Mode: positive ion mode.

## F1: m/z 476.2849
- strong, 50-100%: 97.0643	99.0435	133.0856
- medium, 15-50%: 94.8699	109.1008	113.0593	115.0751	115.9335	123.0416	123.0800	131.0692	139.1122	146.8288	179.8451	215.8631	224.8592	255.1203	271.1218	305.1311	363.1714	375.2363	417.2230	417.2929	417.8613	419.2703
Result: Small ions: 133.0856 C6H13O3+, 123.0800 C8H11O+, 115.0751 C6H11O2+, 113.0593 C6H9O2+, 109.1008 C8H13+, 99.0435 C5H7O2+, 97.0643 C6H9O+. Possible markers: 133.0856 (polyethylene glycol unit). Formula: undetermined. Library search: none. Retention time: 780 s.

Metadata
Instrument: LTQ Velos ETD
Sample: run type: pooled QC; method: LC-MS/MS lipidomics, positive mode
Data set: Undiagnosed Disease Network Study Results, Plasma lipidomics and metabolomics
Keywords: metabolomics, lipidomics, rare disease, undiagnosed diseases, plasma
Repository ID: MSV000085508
